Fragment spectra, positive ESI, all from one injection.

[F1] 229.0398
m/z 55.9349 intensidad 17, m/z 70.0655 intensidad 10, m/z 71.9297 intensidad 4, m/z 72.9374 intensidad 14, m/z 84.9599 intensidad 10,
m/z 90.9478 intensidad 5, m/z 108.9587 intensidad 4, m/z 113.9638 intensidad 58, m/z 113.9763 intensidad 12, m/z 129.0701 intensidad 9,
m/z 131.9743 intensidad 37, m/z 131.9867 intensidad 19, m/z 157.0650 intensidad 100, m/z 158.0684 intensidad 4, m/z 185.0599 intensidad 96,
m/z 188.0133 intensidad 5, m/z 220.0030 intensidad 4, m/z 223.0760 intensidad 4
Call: Likely inorganic or metal-containing ion. This scan alone may not settle the call. Eluted at 3.6 min.

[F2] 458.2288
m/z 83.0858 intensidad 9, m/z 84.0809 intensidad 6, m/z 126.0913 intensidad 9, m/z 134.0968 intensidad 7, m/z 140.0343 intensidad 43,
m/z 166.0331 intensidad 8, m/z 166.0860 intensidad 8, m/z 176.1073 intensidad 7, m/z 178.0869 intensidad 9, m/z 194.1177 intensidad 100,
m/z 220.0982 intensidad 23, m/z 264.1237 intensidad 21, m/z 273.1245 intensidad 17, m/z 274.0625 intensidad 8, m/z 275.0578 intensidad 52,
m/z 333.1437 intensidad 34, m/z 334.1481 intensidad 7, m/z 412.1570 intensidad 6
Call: Fragment formulas: 194.1177 C11H16NO2+, 140.0343 C6H6NO3+. Tentative composition C24H32N3O6+. Eluted at 3.6 min.

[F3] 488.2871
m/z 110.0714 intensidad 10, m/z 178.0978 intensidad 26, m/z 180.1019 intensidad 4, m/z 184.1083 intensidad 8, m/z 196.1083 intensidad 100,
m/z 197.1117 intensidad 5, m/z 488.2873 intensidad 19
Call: Unknown. Eluted at 3.7 min.

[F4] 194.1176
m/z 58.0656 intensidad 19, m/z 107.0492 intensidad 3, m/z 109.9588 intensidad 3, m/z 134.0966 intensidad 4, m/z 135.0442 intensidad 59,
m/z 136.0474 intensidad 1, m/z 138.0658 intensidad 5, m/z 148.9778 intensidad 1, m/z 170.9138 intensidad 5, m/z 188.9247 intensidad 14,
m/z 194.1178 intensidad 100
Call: Main product ions: 135.0442 C8H7O2+, 58.0656 C3H8N+. [M]+ of C11H16NO2; a weak lead is (4-carboxyphenyl)methyl-trimethylazanium, C[N+](C)(C)Cc1ccc(C(=O)O)cc1 or something close to it. Eluted at 3.7 min.
Candidates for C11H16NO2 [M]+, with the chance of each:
(4-carboxyphenyl)methyl-trimethylazanium, C[N+](C)(C)Cc1ccc(C(=O)O)cc1 39%
(3-carboxyphenyl)methyl-trimethylazanium, C[N+](C)(C)Cc1cccc(C(=O)O)c1 3%
none of these 58%

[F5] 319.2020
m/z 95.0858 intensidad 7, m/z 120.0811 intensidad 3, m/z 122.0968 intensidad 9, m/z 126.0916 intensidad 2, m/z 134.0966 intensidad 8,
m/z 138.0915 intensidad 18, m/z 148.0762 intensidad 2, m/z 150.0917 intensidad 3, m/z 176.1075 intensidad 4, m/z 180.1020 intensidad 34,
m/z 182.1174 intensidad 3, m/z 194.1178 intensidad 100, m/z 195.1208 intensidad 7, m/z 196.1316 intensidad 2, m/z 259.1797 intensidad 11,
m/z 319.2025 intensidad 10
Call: Ranked ion formulas (unconfirmed): C18H27N2O3+ 0.87. If right, neutral C18H26N2O3, [M+H]+. Under C18H27N2O3+: peaks explained: 194.1178 C11H16NO2+, 180.1020 C10H14NO2+, 138.0915 C8H12NO+. Eluted at 3.7 min.

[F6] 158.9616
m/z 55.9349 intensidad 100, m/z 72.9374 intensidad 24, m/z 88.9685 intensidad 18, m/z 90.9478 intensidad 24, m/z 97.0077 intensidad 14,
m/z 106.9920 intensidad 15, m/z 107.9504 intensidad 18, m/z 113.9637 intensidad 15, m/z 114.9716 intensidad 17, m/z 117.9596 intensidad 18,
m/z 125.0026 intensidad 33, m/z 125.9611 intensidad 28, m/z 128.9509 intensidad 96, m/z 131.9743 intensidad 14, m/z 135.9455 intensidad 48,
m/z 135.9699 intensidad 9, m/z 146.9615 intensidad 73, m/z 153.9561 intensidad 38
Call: Likely inorganic or metal-containing ion. Eluted at 3.7 min.

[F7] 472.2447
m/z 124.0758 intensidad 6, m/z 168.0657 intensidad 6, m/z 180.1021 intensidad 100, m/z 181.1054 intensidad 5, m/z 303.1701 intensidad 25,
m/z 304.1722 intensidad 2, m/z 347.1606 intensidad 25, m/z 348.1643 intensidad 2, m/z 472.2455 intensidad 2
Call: Ranked ion formulas (unconfirmed): C25H34N3O6+ 0.26. Eluted at 3.7 min.

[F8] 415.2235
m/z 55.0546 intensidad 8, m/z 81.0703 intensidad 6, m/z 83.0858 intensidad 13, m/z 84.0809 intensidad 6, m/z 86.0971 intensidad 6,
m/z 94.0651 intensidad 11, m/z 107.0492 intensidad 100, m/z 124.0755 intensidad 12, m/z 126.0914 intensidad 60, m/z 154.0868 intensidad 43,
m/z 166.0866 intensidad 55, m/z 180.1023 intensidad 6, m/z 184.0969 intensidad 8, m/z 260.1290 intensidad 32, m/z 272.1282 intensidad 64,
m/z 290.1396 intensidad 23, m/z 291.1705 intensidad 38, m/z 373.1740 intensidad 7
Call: Fragments: 272.1282 C16H18NO3+, 126.0914 C7H12NO+, 107.0492 C7H7O+. Ion C23H31N2O5+, likely [M+H]+ of C23H30N2O5; structure open. Eluted at 3.7 min.

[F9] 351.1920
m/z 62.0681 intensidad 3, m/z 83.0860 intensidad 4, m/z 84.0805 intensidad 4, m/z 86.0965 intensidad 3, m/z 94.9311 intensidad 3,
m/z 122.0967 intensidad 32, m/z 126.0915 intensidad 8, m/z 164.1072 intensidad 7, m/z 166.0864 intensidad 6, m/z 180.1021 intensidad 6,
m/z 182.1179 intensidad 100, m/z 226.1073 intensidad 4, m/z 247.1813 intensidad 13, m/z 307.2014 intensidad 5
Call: Fragments: 182.1179 C10H16NO2+, 122.0967 C8H12N+. Tentative composition C18H27N2O5+. Eluted at 3.8 min.

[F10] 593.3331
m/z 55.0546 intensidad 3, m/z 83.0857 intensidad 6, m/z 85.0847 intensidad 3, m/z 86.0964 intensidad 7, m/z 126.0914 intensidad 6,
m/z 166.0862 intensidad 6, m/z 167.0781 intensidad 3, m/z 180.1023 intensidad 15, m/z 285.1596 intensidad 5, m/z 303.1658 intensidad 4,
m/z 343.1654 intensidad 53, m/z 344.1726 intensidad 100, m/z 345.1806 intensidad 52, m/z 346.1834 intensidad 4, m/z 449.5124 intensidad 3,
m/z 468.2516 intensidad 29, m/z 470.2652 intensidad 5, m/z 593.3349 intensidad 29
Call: Assigned ions: 345.1806 C19H25N2O4+, 343.1654 C19H23N2O4+, 180.1023 C10H14NO2+, 86.0964 C5H12N+. Ion C33H45N4O6+, likely [M+H]+ of C33H44N4O6; structure open. Likely class: Tetrapyrroles and derivatives. Eluted at 3.8 min.
Candidates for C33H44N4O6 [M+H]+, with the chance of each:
CCC1=C(C)C(Cc2[nH]c(C=C3N=C(CC4NC(=O)C(C)C4CC)C(C)=C3CCC(=O)O)c(CCC(=O)O)c2C)NC1=O (in silico) 16%
none of these 84%

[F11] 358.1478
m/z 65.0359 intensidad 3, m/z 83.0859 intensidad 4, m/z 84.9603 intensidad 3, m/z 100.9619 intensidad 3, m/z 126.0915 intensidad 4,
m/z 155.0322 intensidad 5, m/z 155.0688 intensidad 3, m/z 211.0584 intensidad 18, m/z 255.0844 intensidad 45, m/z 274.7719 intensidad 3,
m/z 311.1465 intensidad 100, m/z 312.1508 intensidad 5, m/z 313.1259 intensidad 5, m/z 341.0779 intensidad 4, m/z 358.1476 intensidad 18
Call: Ranked ion formulas (unconfirmed): C14H25NNaO8+ 0.37. Eluted at 3.8 min.

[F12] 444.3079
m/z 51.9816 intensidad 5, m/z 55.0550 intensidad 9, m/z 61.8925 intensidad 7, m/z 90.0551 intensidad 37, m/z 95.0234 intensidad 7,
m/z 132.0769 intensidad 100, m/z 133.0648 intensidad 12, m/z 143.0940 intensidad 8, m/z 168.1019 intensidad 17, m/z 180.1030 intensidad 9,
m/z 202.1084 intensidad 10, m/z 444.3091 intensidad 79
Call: Small ions: 95.0234 C4H3N2O+, 90.0551 C3H8NO2+, 55.0550 C4H7+. Eluted at 3.8 min.

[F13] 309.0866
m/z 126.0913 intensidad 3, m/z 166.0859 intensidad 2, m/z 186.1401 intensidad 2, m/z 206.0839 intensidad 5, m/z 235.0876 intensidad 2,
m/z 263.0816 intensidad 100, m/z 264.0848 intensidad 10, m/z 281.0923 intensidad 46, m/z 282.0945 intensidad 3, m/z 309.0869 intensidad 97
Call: Fragment formulas: 281.0923 C16H13N2O3+, 263.0816 C16H11N2O2+. [M+H]+ of C17H12N2O4, probably Flazin, O=C(O)c1cc2c([nH]c3ccccc32)c(-c2ccc(CO)o2)n1. Eluted at 3.8 min.
Candidates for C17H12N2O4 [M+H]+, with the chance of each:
Flazin, O=C(O)c1cc2c([nH]c3ccccc32)c(-c2ccc(CO)o2)n1 74%
none of these 26%

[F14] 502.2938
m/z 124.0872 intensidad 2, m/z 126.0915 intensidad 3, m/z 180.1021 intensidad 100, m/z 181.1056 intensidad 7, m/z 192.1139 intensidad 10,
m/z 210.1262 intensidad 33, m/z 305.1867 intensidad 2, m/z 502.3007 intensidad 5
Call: Ranked ion formulas (unconfirmed): C24H44N3O6S+ 0.22. Eluted at 3.8 min.

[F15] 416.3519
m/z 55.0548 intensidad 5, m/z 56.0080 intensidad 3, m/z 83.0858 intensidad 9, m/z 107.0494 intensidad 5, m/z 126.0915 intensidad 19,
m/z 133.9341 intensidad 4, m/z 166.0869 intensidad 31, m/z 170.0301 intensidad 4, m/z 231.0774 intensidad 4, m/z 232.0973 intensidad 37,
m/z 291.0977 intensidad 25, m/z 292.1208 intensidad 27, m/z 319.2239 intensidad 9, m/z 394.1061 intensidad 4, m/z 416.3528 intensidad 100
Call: Tentative composition C27H46NO2+. This scan alone may not settle the call. Eluted at 3.8 min.

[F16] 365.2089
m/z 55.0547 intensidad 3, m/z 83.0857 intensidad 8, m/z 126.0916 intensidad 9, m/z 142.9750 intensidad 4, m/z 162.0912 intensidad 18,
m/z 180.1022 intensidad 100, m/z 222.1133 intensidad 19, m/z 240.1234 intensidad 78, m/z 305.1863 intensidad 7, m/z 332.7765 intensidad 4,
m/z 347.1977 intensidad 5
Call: Ranked ion formulas (unconfirmed): C19H29N2O5+ 0.25. Small ions: 83.0857 C6H11+. Eluted at 3.9 min.

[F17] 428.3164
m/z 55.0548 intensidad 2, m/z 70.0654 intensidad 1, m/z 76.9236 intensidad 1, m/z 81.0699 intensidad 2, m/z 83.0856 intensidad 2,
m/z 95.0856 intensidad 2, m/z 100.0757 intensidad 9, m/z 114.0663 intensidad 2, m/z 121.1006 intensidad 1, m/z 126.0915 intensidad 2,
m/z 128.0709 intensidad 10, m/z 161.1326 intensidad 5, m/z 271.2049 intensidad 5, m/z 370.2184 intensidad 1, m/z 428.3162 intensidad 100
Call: Main product ions: 128.0709 C6H10NO2+, 100.0757 C5H10NO+. Tentative composition C27H42NO3+. Eluted at 3.9 min.

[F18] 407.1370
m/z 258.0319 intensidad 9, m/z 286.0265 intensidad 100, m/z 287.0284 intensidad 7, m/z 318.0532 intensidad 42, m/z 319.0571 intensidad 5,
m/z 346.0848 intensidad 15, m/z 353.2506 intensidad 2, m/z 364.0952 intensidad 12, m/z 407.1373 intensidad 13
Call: Assigned ions: 364.0952 C18H19ClNO5+, 346.0848 C18H17ClNO4+, 318.0532 C16H13ClNO4+. [M+H]+ of C20H23ClN2O5, probably Amlodipine metabolite M9, CCOC(=O)c1c(COCCN)nc(C)c(C(=O)OC)c1-c1ccccc1Cl. Much of the strong signal is not assigned to this ion. Eluted at 3.9 min.

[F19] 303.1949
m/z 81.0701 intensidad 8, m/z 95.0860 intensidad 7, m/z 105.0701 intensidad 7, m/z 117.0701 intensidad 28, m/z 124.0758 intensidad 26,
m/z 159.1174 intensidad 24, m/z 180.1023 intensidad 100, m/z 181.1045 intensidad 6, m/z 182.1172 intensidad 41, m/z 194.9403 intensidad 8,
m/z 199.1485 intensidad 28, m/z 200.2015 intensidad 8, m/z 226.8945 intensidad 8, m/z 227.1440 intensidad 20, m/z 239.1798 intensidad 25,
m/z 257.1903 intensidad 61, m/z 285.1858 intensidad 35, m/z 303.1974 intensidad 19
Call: Main product ions: 285.1858 C19H25O2+, 257.1903 C18H25O+, 199.1485 C15H19+, 117.0701 C9H9+. Ion C19H27O3+, likely [M+H]+ of C19H26O3; structure open. Eluted at 3.9 min.

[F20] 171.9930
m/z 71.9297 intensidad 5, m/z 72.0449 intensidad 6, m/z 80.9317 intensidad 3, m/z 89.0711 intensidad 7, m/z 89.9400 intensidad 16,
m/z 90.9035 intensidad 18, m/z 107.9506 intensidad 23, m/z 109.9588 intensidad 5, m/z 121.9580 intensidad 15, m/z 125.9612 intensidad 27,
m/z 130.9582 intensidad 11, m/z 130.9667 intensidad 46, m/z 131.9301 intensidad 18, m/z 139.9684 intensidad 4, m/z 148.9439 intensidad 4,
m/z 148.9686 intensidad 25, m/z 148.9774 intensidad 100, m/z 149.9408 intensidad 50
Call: Likely inorganic or metal-containing ion. Eluted at 3.9 min.

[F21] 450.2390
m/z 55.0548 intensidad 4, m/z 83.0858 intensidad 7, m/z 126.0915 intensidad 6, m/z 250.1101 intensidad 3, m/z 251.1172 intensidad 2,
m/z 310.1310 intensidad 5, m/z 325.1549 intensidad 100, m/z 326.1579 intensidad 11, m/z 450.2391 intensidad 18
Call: Tentative composition C26H32N3O4+. Eluted at 4.0 min.

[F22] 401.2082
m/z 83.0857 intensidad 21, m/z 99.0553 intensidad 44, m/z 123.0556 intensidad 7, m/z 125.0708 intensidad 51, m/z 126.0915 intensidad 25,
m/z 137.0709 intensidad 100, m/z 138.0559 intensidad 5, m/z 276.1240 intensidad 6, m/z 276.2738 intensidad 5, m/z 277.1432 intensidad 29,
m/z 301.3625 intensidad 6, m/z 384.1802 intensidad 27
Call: Ranked ion formulas (unconfirmed): C22H29N2O5+ 0.51. Small ions: 138.0559 C7H8NO2+, 123.0556 C6H7N2O+, 99.0553 C4H7N2O+, 83.0857 C6H11+. Eluted at 4.0 min.

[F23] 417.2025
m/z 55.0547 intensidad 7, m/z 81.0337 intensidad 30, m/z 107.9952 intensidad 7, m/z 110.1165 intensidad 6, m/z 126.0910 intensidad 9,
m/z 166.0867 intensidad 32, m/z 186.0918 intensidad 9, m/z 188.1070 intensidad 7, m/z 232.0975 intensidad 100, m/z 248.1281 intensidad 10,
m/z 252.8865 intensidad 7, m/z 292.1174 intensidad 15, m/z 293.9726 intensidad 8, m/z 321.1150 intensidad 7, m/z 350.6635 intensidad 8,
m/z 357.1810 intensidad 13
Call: Ion C22H29N2O6+, likely [M+H]+ of C22H28N2O6; structure open. Eluted at 4.1 min.

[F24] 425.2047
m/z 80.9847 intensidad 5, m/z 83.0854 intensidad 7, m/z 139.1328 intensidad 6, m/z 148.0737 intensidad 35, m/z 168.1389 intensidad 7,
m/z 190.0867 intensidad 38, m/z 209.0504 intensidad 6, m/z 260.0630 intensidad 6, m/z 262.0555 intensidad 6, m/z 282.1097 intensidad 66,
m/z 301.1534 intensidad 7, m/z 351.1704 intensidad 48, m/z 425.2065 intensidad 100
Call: Fragment formulas: 282.1097 C15H17NNaO3+, 190.0867 C11H12NO2+, 168.1389 C10H18NO+, 148.0737 C7H11NNaO+, 83.0854 C6H11+. Ion C22H30N2NaO5+, likely [M+Na]+ of C22H30N2O5; structure open. Eluted at 4.1 min.

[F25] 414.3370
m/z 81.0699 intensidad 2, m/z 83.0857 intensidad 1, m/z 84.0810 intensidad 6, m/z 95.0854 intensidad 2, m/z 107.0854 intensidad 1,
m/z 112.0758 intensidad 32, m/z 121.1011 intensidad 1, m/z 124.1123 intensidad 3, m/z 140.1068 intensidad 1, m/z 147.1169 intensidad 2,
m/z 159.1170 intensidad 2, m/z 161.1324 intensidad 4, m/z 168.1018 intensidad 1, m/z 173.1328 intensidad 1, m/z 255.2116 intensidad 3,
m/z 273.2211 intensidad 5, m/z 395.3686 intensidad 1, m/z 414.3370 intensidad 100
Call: Main product ions: 273.2211 C19H29O+, 161.1324 C12H17+, 112.0758 C6H10NO+, 84.0810 C5H10N+. Ion C27H44NO2+, likely [M+H]+ of C27H43NO2; structure open. Eluted at 4.1 min.
Candidates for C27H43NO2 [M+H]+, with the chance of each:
CC1C=CC2(NC1)OC1CC3C4CCC5CC(O)CCC5(C)C4CCC3(C)C1C2C (in silico) 11%
CC1CNC2=C(C1)OC1CC3C4CCC5CC(O)CCC5(C)C4CCC3(C)C1C2C 6%
CC1CN=C(C(C)C2CCC3C4CCC5CC(O)CCC5(C)C4CCC23C)C(=O)C1 5%
none of these 78%

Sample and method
Species: Homo sapiens
Acquired on: Q Exactive
Preparation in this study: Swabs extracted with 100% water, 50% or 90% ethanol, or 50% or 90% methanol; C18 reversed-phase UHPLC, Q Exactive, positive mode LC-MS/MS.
Material: feces
Method: C18 RP-UHPLC Q Exactive positive
Study: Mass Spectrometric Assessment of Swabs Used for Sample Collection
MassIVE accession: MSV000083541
